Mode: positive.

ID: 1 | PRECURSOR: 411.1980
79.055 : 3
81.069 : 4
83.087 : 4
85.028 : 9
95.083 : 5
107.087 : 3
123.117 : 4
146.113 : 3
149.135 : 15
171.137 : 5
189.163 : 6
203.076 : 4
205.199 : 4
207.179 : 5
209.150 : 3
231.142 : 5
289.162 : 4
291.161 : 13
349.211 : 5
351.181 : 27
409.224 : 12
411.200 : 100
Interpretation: Tentative composition C19H32NaO8+. A better scan would help confirm this. RT 307 s.

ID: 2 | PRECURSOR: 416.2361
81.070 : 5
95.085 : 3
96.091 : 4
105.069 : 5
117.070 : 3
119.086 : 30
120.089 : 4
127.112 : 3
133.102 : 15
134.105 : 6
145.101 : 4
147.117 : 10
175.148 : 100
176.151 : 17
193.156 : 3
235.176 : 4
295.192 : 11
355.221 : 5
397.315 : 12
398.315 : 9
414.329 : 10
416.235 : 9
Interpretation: Ion C23H34N3O2S+, likely [M+H]+ of C23H33N3O2S; structure open. RT 328 s.
Fragment ions: 416.235 C23H34N3O2S+ (precursor) | 355.221 C22H31N2S+ | 175.148 C13H19+ | 147.117 C11H15+ | 119.086 C9H11+ | 81.070 C6H9+
Chance of each structure for C23H33N3O2S [M+H]+: Cc1cc(C(C)(C)C)cc(C)c1CN1CCN(c2ccc(S(N)(=O)=O)cc2)CC1 0.53 | other 0.47

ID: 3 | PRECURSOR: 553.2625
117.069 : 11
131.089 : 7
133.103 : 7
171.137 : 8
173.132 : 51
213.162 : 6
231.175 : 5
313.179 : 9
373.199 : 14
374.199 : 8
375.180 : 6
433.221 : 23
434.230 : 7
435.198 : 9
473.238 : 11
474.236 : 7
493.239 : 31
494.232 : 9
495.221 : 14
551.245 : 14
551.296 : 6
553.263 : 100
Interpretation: The ion is C26H42NaO11+. A better scan would help confirm this. RT 308 s.
Fragment ions: 553.263 C26H42NaO11+ (precursor) | 495.221 C23H36NaO10+ | 473.238 C23H37O10+ | 435.198 C21H32NaO8+ | 434.230 C24H34O7+• | 373.199 C20H30NaO5+ | 231.175 C16H23O+ | 173.132 C13H17+ | 171.137 C10H19O2+ | 117.069 C9H9+

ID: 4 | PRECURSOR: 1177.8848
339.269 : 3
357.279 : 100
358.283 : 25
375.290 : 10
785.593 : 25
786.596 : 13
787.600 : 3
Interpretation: Tentative composition C71H122N2O9P+. A better scan would help confirm this. RT 321 s.
Fragment ions: 786.596 C51H81NO3P+ | 375.290 C24H39O3+ | 357.279 C24H37O2+

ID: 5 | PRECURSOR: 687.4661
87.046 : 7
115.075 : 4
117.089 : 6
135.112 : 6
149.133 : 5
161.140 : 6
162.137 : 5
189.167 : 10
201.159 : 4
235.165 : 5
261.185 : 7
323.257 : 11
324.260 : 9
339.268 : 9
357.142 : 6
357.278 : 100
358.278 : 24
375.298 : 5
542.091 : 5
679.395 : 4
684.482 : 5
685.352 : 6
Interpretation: By mass alone: 161.140 C6H17N4O+, 135.112 C5H15N2O2+. RT 322 s.

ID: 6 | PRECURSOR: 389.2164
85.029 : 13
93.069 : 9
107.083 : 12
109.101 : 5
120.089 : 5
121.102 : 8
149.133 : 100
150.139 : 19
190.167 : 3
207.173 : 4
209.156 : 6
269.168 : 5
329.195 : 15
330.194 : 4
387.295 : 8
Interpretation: Ion C19H33O8+, likely [M+H]+ of C19H32O8; structure open. RT 315 s.
Fragment ions: 329.195 C17H29O6+ | 149.133 C11H17+ | 121.102 C9H13+ | 109.101 C8H13+ | 85.029 C4H5O2+
Chance of each structure for C19H32O8 [M+H]+: Rehmaionoside C, CC(=O)C=CC1(O)C(C)(C)CCCC1(C)OC1OC(CO)C(O)C(O)C1O 0.13 | CC(=O)OC1CC2C(COC3OC(CO)C(O)C(O)C3O)CC1(C)C2(C)C (in silico) 0.04 | other 0.83

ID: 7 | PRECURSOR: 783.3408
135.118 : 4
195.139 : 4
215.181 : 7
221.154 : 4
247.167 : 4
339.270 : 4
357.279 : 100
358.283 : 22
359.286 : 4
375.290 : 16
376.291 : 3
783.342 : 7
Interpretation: Tentative composition C36H56NaO17+. A better scan would help confirm this. RT 323 s.
Fragment ions: 783.342 C36H56NaO17+ (precursor) | 375.290 C24H39O3+ | 357.279 C24H37O2+ | 247.167 C14H24NaO2+ | 195.139 C12H19O2+

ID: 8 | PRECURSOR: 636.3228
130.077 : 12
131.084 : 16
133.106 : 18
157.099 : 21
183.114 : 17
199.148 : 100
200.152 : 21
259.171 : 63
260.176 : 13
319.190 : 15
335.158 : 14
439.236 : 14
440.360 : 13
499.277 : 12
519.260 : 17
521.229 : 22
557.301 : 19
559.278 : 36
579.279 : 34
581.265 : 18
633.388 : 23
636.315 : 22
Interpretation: Tentative composition C29H50NO14+. Another ion of the same compound would help confirm this. RT 317 s.

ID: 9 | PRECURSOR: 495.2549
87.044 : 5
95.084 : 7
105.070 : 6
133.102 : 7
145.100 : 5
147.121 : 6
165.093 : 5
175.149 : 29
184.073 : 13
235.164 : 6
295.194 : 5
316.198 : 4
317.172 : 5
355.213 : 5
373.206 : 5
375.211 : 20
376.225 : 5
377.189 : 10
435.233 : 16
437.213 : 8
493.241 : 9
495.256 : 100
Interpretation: Precursor loses C2H4O2 to 435.233. By mass alone: 105.070 C8H9+, 87.044 C4H7O2+. RT 322 s.

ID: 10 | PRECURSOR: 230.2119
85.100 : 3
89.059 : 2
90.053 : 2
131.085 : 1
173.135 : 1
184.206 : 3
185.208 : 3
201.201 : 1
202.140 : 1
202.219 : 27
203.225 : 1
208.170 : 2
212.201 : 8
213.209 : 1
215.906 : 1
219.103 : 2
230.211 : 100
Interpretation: The ion is C13H28NO2+. A better scan would help confirm this. RT 309 s.

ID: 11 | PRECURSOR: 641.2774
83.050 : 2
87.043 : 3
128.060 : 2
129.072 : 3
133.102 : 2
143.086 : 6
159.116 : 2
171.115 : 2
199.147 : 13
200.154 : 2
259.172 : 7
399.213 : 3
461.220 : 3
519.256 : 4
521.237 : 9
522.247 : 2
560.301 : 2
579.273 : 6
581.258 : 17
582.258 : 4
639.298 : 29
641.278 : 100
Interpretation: Tentative composition C29H46NaO14+. A better scan would help confirm this. RT 316 s.

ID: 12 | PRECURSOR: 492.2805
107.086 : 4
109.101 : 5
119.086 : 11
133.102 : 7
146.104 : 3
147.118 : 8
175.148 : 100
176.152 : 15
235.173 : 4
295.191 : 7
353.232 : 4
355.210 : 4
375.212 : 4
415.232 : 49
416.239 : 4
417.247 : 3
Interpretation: Ion C23H42NO10+, likely [M+NH4]+ of C23H38O10; structure open. RT 327 s.
Fragment ions: 415.232 C21H35O8+ | 295.191 C17H27O4+ | 175.148 C13H19+ | 147.118 C11H15+ | 119.086 C9H11+ | 109.101 C8H13+
Chance of each structure for C23H38O10 [M+NH4]+: (4,6,7,9-tetraacetyloxy-5-propyldecan-2-yl) acetate, CCCC(C(CC(C)OC(C)=O)OC(C)=O)C(OC(C)=O)C(CC(C)OC(C)=O)OC(C)=O 0.09 | CCCC(CC(CC(CC(CC(C)OC(C)=O)OC(C)=O)OC(C)=O)OC(C)=O)OC(C)=O (in silico) 0.05 | other 0.86

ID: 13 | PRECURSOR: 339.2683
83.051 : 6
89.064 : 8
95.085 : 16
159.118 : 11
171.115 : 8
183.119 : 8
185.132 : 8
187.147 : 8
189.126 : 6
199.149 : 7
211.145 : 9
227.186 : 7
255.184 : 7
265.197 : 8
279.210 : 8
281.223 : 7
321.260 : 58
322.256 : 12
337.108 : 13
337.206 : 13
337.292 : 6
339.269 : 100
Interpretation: Tentative composition C24H35O+. A better scan would help confirm this. RT 320 s.

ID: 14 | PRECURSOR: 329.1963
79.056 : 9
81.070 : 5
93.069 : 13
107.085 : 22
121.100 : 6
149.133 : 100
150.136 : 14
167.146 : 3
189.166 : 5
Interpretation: The ion is C17H29O6+. A better scan would help confirm this. RT 314 s.
Fragment ions: 149.133 C11H17+ | 107.085 C8H11+ | 93.069 C7H9+ | 81.070 C6H9+

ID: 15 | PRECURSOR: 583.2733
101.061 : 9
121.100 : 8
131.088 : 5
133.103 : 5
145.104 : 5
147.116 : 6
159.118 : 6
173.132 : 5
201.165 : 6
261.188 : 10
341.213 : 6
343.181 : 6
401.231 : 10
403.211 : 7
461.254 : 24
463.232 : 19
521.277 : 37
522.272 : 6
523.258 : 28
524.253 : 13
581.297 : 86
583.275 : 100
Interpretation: Tentative composition C27H44NaO12+. A better scan would help confirm this. RT 329 s.

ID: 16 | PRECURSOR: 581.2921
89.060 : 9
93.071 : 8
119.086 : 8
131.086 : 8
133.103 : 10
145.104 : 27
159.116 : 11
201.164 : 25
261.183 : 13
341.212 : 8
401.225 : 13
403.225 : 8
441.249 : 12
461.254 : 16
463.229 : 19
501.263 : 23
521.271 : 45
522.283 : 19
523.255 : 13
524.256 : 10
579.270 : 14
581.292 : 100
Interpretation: Tentative composition C28H46NaO11+. A better scan would help confirm this. RT 331 s.
Fragment ions: 581.292 C28H46NaO11+ (precursor) | 522.283 C28H42O9+• | 521.271 C26H42NaO9+ | 461.254 C26H37O7+ | 441.249 C23H37O8+ | 261.183 C15H26NaO2+ | 201.164 C15H21+ | 159.116 C12H15+ | 131.086 C10H11+ | 119.086 C9H11+ | 89.060 C4H9O2+

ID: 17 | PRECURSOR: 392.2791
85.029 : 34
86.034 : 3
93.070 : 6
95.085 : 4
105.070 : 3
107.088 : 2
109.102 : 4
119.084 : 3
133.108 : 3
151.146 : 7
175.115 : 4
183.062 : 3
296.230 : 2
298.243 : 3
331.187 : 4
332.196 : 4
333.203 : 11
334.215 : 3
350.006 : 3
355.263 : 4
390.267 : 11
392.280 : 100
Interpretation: Tentative composition C23H38NO4+. RT 332 s.
Fragment ions: 392.280 C23H38NO4+ (precursor) | 109.102 C8H13+ | 105.070 C8H9+ | 95.085 C7H11+ | 93.070 C7H9+ | 85.029 C4H5O2+

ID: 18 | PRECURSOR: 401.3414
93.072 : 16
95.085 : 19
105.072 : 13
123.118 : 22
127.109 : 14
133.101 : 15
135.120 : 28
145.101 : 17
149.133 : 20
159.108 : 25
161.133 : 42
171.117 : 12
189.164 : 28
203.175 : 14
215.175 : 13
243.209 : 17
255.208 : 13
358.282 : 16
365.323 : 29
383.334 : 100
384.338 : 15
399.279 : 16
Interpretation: Tentative composition C27H45O2+. RT 325 s.

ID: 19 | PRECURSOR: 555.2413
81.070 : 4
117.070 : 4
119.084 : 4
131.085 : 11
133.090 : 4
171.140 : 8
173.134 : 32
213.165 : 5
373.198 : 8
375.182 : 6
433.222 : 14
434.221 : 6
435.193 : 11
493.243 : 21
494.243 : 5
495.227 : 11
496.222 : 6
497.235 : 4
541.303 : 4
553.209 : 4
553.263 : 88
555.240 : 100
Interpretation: Tentative composition C25H40NaO12+. A better scan would help confirm this. RT 307 s.

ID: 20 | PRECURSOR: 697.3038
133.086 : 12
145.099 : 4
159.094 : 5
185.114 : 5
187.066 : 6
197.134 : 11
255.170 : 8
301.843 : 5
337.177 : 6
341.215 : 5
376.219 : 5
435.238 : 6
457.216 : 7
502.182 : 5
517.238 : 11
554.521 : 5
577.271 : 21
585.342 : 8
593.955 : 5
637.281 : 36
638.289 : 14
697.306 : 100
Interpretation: Tentative composition C32H50NaO15+. A better scan would help confirm this. RT 314 s.

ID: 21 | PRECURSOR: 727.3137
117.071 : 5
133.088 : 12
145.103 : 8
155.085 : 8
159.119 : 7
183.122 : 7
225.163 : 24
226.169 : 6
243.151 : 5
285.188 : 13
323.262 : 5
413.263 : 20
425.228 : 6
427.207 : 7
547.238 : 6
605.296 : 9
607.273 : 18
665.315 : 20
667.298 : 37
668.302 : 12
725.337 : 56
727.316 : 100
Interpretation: Tentative composition C33H52NaO16+. A better scan would help confirm this. RT 327 s.

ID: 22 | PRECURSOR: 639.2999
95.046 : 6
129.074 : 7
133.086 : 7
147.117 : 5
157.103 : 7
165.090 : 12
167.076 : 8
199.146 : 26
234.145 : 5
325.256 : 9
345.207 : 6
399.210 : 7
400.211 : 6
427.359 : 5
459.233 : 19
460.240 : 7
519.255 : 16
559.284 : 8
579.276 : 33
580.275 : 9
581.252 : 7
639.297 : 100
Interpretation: Tentative composition C30H48NaO13+. A better scan would help confirm this. RT 323 s.

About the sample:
Source: Homo sapiens
Acquired on: maXis impact HD
Sample: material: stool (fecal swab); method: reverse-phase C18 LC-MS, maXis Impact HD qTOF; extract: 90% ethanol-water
Title: American Gut Phase 1 - Metabolomics
Repository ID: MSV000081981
